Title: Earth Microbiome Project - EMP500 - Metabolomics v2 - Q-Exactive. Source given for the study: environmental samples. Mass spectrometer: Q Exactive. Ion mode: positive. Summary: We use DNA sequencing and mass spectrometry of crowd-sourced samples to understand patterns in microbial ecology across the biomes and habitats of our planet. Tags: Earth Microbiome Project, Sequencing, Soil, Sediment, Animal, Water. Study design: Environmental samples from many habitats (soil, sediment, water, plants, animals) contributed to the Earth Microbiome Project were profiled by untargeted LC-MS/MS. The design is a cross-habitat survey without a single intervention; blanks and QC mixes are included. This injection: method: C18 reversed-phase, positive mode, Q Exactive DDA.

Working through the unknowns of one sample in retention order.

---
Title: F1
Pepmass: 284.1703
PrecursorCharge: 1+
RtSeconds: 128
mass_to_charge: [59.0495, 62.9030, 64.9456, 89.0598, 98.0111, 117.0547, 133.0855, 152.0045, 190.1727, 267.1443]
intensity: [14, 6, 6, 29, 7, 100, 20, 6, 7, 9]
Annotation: Tentatively COC(=O)COCCOCCOCCOCCO (C11H22O7, [M+NH4]+).
Peak formulas, by exact mass: m/z 267.1443 C11H23O7+ (loss of NH3) | m/z 117.0547 C5H9O3+ | m/z 89.0598 C4H9O2+ | m/z 59.0495 C3H7O+
Chance of each structure for C11H22O7 [M+NH4]+: COC(=O)COCCOCCOCCOCCO: 0.66 | other: 0.34

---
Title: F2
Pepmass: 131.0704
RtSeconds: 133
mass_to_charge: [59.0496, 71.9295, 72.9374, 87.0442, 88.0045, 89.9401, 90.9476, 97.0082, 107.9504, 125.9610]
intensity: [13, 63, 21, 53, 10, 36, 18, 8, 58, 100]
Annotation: Likely inorganic or metal-containing ion.

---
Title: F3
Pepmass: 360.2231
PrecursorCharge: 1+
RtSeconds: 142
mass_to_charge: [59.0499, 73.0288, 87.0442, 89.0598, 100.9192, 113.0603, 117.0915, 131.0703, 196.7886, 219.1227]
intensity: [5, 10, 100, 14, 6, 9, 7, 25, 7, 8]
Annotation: Ion formula probably C14H34NO9+. Another ion of the same compound would help confirm this.
Peak formulas, by exact mass: m/z 131.0703 C6H11O3+ | m/z 117.0915 C6H13O2+ | m/z 113.0603 C6H9O2+ | m/z 89.0598 C4H9O2+ | m/z 87.0442 C4H7O2+ | m/z 73.0288 C3H5O2+ | m/z 59.0499 C3H7O+

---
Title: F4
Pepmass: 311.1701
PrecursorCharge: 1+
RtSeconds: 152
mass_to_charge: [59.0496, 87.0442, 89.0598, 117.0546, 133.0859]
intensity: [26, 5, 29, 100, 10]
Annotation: Tentatively COC(=O)COCCOCCOCCOCCOCCO (C13H26O8, [M+H]+). Likely class: Carboxylic acids and derivatives.
Peak formulas, by exact mass: m/z 117.0546 C5H9O3+ | m/z 89.0598 C4H9O2+ | m/z 87.0442 C4H7O2+ | m/z 59.0496 C3H7O+
Chance of each structure for C13H26O8 [M+H]+: COC(=O)COCCOCCOCCOCCOCCO: 0.63 | other: 0.37

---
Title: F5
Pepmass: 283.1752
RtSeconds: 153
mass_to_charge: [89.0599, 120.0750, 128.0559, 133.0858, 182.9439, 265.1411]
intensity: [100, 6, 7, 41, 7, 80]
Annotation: Likely Hexaethylene glycol, OCCOCCOCCOCCOCCOCCO (C12H26O7, [M+H]+). Likely class: Organooxygen compounds.
Peak formulas, by exact mass: m/z 89.0599 C4H9O2+ (piece *CCOCCO)
Chance of each structure for C12H26O7 [M+H]+: Hexaethylene glycol, OCCOCCOCCOCCOCCOCCO: 0.82 | other: 0.18

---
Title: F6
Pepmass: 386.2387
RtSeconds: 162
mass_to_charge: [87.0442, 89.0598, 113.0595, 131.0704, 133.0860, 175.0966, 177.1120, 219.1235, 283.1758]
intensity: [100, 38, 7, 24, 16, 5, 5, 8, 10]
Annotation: Likely formula C16H32O9 ([M+NH4]+, ion C16H36NO9+).
Peak formulas, by exact mass: m/z 283.1758 C12H27O7+ | m/z 177.1120 C8H17O4+ | m/z 175.0966 C8H15O4+ | m/z 131.0704 C6H11O3+ | m/z 113.0595 C6H9O2+ | m/z 89.0598 C4H9O2+ | m/z 87.0442 C4H7O2+
Chance of each structure for C16H32O9 [M+NH4]+: COC(=O)CCOCCOCCOCCOCCOCCOCCO: 0.13 | other: 0.87

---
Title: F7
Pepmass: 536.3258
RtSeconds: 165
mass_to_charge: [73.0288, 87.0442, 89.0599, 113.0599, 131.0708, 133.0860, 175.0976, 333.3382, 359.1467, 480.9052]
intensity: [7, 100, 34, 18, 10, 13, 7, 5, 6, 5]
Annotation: Likely formula C22H46O13 ([M+NH4]+, ion C22H50NO13+).
Peak formulas, by exact mass: m/z 175.0976 C8H15O4+ | m/z 131.0708 C6H11O3+ | m/z 113.0599 C6H9O2+ | m/z 89.0599 C4H9O2+ | m/z 87.0442 C4H7O2+ | m/z 73.0288 C3H5O2+

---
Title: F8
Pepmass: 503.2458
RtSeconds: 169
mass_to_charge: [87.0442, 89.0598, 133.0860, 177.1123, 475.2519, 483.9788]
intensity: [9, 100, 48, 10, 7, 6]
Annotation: Ranked ion formulas (unconfirmed): C28H39O6S+ (91% of fragment height); C22H40NaO11+ (91% of fragment height). Under C28H39O6S+: fragments: 475.2519 C27H39O5S+, 87.0442 C4H7O2+. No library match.

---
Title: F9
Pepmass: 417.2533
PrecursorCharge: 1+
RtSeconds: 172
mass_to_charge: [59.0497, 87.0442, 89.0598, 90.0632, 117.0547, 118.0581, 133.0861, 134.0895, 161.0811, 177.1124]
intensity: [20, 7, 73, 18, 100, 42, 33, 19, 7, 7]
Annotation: Ion formula probably C17H38NO10+. What was isolated is the M+1 isotope of that ion.

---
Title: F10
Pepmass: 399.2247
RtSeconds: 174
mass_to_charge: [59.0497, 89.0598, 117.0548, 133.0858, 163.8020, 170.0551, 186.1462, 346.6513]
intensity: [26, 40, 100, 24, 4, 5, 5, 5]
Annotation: Tentatively COC(=O)COCCOCCOCCOCCOCCOCCOCCO (C17H34O10, [M+H]+). Likely class: Carboxylic acids and derivatives.
Peak formulas, by exact mass: m/z 117.0548 C5H9O3+ | m/z 89.0598 C4H9O2+ | m/z 59.0497 C3H7O+
Chance of each structure for C17H34O10 [M+H]+: COC(=O)COCCOCCOCCOCCOCCOCCOCCO: 0.58 | O=C(O)CCOCCOCCOCCOCCOCCOCCOCCO: 0.05 | other: 0.37

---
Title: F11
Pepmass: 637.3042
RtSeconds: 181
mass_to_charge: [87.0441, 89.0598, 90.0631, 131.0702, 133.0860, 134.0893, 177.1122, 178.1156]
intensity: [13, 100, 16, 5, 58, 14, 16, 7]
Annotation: Small ions: 89.0598 C4H9O2+, 87.0441 C4H7O2+. Commonly read as 89.0598 (polyethylene glycol unit), though other structures fit. Ranked ion formulas (unconfirmed): C33H49O10S+ (73% of fragment height); C29H49O15+ (73% of fragment height). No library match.

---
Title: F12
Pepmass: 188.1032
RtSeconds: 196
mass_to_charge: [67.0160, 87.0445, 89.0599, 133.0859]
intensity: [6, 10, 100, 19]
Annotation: Likely formula C7H13N3O3 ([M+H]+, ion C7H14N3O3+).
Peak formulas, by exact mass: m/z 89.0599 C4H9O2+ (loss of C3H5N3O) | m/z 87.0445 C4H7O2+

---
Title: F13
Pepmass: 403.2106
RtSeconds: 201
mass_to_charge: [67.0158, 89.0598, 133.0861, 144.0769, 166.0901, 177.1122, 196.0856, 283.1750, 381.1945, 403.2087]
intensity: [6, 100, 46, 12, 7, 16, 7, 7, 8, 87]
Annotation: Small ions: 144.0769 C5H10N3O2+, 89.0598 C4H9O2+. Commonly read as 89.0598 (polyethylene glycol unit), though other structures fit. Formula: undetermined. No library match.

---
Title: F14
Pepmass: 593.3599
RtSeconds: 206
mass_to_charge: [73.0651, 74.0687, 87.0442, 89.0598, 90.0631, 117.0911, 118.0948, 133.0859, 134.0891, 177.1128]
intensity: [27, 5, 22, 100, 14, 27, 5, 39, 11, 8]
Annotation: Small ions: 117.0911 C6H13O2+, 89.0598 C4H9O2+, 87.0442 C4H7O2+, 73.0651 C4H9O+. Commonly read as 89.0598 (polyethylene glycol unit), though other structures fit. Formula: undetermined. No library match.

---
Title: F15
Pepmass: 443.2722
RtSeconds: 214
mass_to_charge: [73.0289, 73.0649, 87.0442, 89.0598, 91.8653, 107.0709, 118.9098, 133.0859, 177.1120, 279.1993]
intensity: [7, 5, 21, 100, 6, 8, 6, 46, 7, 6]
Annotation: Small ions: 107.0709 C4H11O3+, 89.0598 C4H9O2+, 87.0442 C4H7O2+, 73.0649 C4H9O+, 73.0289 C3H5O2+. Commonly read as 89.0598 (polyethylene glycol unit), though other structures fit. Formula: undetermined. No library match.

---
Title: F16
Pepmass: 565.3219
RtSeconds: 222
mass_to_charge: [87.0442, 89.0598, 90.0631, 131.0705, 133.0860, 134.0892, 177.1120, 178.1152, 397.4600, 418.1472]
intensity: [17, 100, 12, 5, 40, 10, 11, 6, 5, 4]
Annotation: Small ions: 89.0598 C4H9O2+, 87.0442 C4H7O2+. Commonly read as 89.0598 (polyethylene glycol unit), though other structures fit. Ranked ion formulas (unconfirmed): C27H49O12+ (55% of fragment height). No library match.

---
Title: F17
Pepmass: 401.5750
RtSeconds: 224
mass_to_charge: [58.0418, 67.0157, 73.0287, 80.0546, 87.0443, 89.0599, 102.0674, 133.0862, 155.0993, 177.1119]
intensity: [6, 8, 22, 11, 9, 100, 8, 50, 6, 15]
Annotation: Small ions: 89.0599 C4H9O2+, 87.0443 C4H7O2+, 73.0287 C3H5O2+. Commonly read as 89.0599 (polyethylene glycol unit), though other structures fit. Formula: undetermined. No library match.

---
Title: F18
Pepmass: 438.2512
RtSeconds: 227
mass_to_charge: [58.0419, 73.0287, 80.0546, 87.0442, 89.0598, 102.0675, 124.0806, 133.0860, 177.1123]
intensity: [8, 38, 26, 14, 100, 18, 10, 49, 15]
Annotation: Small ions: 89.0598 C4H9O2+, 87.0442 C4H7O2+, 73.0287 C3H5O2+. Commonly read as 89.0598 (polyethylene glycol unit), though other structures fit. Formula: undetermined. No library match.

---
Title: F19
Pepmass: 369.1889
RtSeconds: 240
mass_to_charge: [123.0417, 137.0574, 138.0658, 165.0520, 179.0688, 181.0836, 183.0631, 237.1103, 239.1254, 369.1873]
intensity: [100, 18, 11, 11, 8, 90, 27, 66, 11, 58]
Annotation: Likely formula C17H30O7 ([M+Na]+, ion C17H30NaO7+).
Peak formulas, by exact mass: m/z 369.1873 C17H30NaO7+ (precursor) | m/z 239.1254 C11H20NaO4+ | m/z 237.1103 C11H18NaO4+ | m/z 183.0631 C7H12NaO4+ | m/z 181.0836 C8H14NaO3+ | m/z 179.0688 C8H12NaO3+ | m/z 165.0520 C7H10NaO3+ | m/z 137.0574 C6H10NaO2+ | m/z 123.0417 C5H8NaO2+

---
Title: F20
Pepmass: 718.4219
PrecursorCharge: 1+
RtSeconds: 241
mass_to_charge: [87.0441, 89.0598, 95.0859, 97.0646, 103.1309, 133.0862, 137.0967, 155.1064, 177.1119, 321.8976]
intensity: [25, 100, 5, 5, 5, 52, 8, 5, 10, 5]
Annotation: Small ions: 137.0967 C9H13O+, 95.0859 C7H11+, 89.0598 C4H9O2+, 87.0441 C4H7O2+. Commonly read as 89.0598 (polyethylene glycol unit), though other structures fit. Formula: undetermined. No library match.

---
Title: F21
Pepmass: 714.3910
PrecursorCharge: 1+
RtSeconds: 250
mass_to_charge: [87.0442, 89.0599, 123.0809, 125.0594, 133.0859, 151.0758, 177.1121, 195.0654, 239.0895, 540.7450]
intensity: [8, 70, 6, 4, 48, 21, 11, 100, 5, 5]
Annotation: Ion formula probably C30H61NNaO16+. Another ion of the same compound would help confirm this.
Peak formulas, by exact mass: m/z 195.0654 C10H11O4+ | m/z 177.1121 C8H17O4+ | m/z 151.0758 C9H11O2+ | m/z 125.0594 C7H9O2+ | m/z 123.0809 C8H11O+ | m/z 89.0599 C4H9O2+ | m/z 87.0442 C4H7O2+

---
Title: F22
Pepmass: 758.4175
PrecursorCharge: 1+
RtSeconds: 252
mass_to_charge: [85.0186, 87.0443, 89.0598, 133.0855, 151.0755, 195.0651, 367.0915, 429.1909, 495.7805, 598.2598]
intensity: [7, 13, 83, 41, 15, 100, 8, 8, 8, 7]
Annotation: Small ions: 89.0598 C4H9O2+, 87.0443 C4H7O2+. Commonly read as 89.0598 (polyethylene glycol unit), though other structures fit. Formula: undetermined. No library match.

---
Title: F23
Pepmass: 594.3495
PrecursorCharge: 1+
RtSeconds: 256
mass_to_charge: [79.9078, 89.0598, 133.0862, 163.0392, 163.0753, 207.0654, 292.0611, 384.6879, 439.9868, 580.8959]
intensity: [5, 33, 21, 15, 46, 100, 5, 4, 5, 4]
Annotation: Ion formula probably C28H52NO12+.
Peak formulas, by exact mass: m/z 207.0654 C11H11O4+ | m/z 163.0753 C10H11O2+ | m/z 163.0392 C9H7O3+ | m/z 89.0598 C4H9O2+

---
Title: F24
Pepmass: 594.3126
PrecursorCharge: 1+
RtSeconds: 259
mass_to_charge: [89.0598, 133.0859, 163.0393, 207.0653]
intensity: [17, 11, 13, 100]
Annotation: Ion formula probably C27H48NO13+.
Peak formulas, by exact mass: m/z 207.0653 C11H11O4+ | m/z 163.0393 C9H7O3+ | m/z 89.0598 C4H9O2+

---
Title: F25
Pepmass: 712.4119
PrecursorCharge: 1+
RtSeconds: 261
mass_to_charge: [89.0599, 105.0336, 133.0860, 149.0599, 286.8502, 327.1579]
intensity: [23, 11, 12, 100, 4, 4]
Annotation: Small ions: 89.0599 C4H9O2+. Commonly read as 89.0599 (polyethylene glycol unit), though other structures fit. Formula: undetermined. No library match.

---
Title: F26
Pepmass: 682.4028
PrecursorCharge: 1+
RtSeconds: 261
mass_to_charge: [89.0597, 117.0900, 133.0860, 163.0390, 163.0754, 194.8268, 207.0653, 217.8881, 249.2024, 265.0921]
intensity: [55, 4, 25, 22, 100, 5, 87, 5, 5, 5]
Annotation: Small ions: 89.0597 C4H9O2+. Commonly read as 89.0597 (polyethylene glycol unit), though other structures fit. Formula: undetermined. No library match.

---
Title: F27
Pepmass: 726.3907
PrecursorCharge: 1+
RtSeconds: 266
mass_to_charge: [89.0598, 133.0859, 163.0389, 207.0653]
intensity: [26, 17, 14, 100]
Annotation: Small ions: 89.0598 C4H9O2+. Commonly read as 89.0598 (polyethylene glycol unit), though other structures fit. Formula: undetermined. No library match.

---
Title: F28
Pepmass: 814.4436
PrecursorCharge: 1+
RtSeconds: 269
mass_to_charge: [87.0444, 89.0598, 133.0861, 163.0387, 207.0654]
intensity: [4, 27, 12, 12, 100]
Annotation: Ion formula probably C35H69NNaO18+. Another ion of the same compound would help confirm this.
Peak formulas, by exact mass: m/z 207.0654 C11H11O4+ | m/z 163.0387 C9H7O3+ | m/z 89.0598 C4H9O2+ | m/z 87.0444 C4H7O2+

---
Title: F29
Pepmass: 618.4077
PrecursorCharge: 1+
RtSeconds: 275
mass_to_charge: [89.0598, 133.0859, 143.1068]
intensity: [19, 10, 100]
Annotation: Likely CCCCCC(=O)OCCOCCOCCOCCOCCOCCOCCOCCOCCOCCOCCO (C28H56O13, [M+NH4]+).
Peak formulas, by exact mass: m/z 143.1068 C8H15O2+ (piece *CCOC(=O)CCCCC) | m/z 89.0598 C4H9O2+ (piece *CCOCCO)
Chance of each structure for C28H56O13 [M+NH4]+: CCCCCC(=O)OCCOCCOCCOCCOCCOCCOCCOCCOCCOCCOCCO: 0.72 | CCC(C)(C)C(=O)OCCOCCOCCOCCOCCOCCOCCOCCOCCOCCOCCO: 0.03 | other: 0.25

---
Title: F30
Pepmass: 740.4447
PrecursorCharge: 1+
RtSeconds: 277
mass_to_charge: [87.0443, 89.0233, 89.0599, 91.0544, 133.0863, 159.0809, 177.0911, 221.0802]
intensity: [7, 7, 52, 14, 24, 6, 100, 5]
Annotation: Ion formula probably C33H67NNaO15+. Another ion of the same compound would help confirm this.
Peak formulas, by exact mass: m/z 221.0802 C12H13O4+ | m/z 177.0911 C11H13O2+ | m/z 159.0809 C11H11O+ | m/z 91.0544 C7H7+ | m/z 89.0599 C4H9O2+ | m/z 89.0233 C3H5O3+ | m/z 87.0443 C4H7O2+

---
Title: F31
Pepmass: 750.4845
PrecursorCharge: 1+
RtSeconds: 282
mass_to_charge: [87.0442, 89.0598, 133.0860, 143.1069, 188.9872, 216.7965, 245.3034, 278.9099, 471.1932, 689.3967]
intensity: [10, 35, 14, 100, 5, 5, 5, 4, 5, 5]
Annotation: Likely formula C34H68O16 ([M+NH4]+, ion C34H72NO16+).
Peak formulas, by exact mass: m/z 188.9872 C2H5O10+ | m/z 143.1069 C8H15O2+ | m/z 89.0598 C4H9O2+ | m/z 87.0442 C4H7O2+
Chance of each structure for C34H68O16 [M+NH4]+: CCCCCC(=O)OCCOCCOCCOCCOCCOCCOCCOCCOCCOCCOCCOCCOCCOCCO (in silico): 0.20 | other: 0.80

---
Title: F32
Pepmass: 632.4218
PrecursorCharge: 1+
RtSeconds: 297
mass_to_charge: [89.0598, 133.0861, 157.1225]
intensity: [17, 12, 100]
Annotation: Likely CCCCCCC(=O)OCCOCCOCCOCCOCCOCCOCCOCCOCCOCCOCCO (C29H58O13, [M+NH4]+). Likely class: Fatty Acyls.
Peak formulas, by exact mass: m/z 157.1225 C9H17O2+ (piece *CCOC(=O)CCCCCC) | m/z 89.0598 C4H9O2+ (piece *CCOCCO)
Chance of each structure for C29H58O13 [M+NH4]+: CCCCCCC(=O)OCCOCCOCCOCCOCCOCCOCCOCCOCCOCCOCCO: 0.76 | other: 0.24

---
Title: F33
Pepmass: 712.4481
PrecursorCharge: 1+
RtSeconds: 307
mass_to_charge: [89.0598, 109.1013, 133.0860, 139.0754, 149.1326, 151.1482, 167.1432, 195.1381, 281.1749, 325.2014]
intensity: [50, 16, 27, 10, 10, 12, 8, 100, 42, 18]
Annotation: Ranked ion formulas (unconfirmed): C34H66NO14+ (100% of fragment height). The first would be C34H62O14 as [M+NH4]+. Under C34H66NO14+: main product ions: 325.2014 C18H29O5+, 281.1749 C16H25O4+, 195.1381 C12H19O2+, 167.1432 C11H19O+, 151.1482 C11H19+, 149.1326 C11H17+, 139.0754 C8H11O2+, 109.1013 C8H13+, 89.0598 C4H9O2+. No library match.

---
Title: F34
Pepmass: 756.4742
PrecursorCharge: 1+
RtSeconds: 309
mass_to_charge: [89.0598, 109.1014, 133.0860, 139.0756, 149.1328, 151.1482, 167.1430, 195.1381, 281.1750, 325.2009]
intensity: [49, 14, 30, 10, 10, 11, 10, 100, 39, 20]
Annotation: Ranked ion formulas (unconfirmed): C36H70NO15+ (100% of fragment height). The first would be C36H66O15 as [M+NH4]+. Under C36H70NO15+: assigned ions: 325.2009 C18H29O5+, 281.1750 C16H25O4+, 195.1381 C12H19O2+, 167.1430 C11H19O+, 151.1482 C11H19+, 149.1328 C11H17+, 139.0756 C8H11O2+, 109.1014 C8H13+, 89.0598 C4H9O2+. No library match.
